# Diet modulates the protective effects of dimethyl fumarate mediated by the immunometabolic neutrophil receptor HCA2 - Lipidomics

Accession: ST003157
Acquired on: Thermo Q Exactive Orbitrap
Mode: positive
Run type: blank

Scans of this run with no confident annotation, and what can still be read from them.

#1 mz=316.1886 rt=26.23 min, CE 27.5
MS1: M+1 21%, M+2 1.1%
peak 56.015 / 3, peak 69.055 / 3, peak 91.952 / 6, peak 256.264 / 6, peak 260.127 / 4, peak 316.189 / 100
Ion formula probably C17H27NNaO3+. A better scan would help confirm this.

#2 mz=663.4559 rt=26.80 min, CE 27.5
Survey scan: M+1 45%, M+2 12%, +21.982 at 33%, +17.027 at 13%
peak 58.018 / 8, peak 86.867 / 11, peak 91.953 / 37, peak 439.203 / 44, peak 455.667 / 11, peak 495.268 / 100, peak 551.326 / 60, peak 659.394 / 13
Tentatively Tris(2,4-di-tert-butylphenyl)phosphate, CC(C)(C)c1ccc(OP(=O)(Oc2ccc(C(C)(C)C)cc2C(C)(C)C)Oc2ccc(C(C)(C)C)cc2C(C)(C)C)c(C(C)(C)C)c1 (C42H63O4P, [M+H]+). A better scan would help confirm this. Estimated probability 0.64.
Chance of each structure for C42H63O4P [M+H]+: Tris(2,4-di-tert-butylphenyl)phosphate, CC(C)(C)c1ccc(OP(=O)(Oc2ccc(C(C)(C)C)cc2C(C)(C)C)Oc2ccc(C(C)(C)C)cc2C(C)(C)C)c(C(C)(C)C)c1: 0.64; tris(3,5-ditert-butylphenyl) phosphate, CC(C)(C)c1cc(OP(=O)(Oc2cc(C(C)(C)C)cc(C(C)(C)C)c2)Oc2cc(C(C)(C)C)cc(C(C)(C)C)c2)cc(C(C)(C)C)c1: 0.06; other: 0.30
Peaks: 439.203: C26H32O4P+; 495.268: C30H40O4P+

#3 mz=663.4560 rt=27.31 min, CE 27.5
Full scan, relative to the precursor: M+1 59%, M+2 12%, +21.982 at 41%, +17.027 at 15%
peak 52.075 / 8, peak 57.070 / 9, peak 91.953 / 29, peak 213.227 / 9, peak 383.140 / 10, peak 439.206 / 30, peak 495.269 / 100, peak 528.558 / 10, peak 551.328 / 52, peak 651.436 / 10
Likely Tris(2,4-di-tert-butylphenyl)phosphate, CC(C)(C)c1ccc(OP(=O)(Oc2ccc(C(C)(C)C)cc2C(C)(C)C)Oc2ccc(C(C)(C)C)cc2C(C)(C)C)c(C(C)(C)C)c1 (C42H63O4P, [M+H]+). Estimated probability 0.75.
Chance of each structure for C42H63O4P [M+H]+: Tris(2,4-di-tert-butylphenyl)phosphate, CC(C)(C)c1ccc(OP(=O)(Oc2ccc(C(C)(C)C)cc2C(C)(C)C)Oc2ccc(C(C)(C)C)cc2C(C)(C)C)c(C(C)(C)C)c1: 0.75; tris(3,5-ditert-butylphenyl) phosphate, CC(C)(C)c1cc(OP(=O)(Oc2cc(C(C)(C)C)cc(C(C)(C)C)c2)Oc2cc(C(C)(C)C)cc(C(C)(C)C)c2)cc(C(C)(C)C)c1: 0.04; other: 0.21
Peaks: 57.070: C4H9+ (*C(C)(C)C); 383.140: C22H24O4P+; 439.206: C26H32O4P+; 495.269: C30H40O4P+; 551.328: C34H48O4P+

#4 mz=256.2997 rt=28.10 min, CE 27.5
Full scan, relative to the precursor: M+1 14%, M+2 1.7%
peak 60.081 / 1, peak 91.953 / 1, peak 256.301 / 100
[M]+ of C17H38N; probably Trimethyltetradecylammonium, CCCCCCCCCCCCCC[N+](C)(C)C or a near isomer. Likely class: Organonitrogen compounds. Estimated probability 0.84.
Chance of each structure for C17H38N [M]+: Trimethyltetradecylammonium, CCCCCCCCCCCCCC[N+](C)(C)C: 0.46; other: 0.54
Peaks: 60.081: C3H10N+; 256.301: precursor

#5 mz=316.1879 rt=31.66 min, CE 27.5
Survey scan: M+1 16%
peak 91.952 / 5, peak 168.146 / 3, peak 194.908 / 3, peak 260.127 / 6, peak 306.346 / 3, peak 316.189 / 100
Ion formula probably C17H27NNaO3+.

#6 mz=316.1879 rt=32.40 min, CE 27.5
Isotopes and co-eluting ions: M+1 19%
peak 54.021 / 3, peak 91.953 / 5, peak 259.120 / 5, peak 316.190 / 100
Ion formula probably C17H27NNaO3+.

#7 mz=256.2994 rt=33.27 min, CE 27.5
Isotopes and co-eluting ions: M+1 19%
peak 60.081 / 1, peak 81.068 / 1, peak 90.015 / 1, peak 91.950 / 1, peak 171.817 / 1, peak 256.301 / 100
The ion is C17H38N+.

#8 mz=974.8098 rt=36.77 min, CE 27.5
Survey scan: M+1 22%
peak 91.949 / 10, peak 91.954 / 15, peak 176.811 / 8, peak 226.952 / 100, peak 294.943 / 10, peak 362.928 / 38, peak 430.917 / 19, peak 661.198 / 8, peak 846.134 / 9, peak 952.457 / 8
Reads as salt cluster ion (C14H14O28Na15+). Estimated probability 0.67.

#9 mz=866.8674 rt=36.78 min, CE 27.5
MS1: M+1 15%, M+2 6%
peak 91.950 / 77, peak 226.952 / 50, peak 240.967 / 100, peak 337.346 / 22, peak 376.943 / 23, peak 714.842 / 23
Reads as salt cluster ion (C14H16O24Na13+). Estimated probability 0.61.
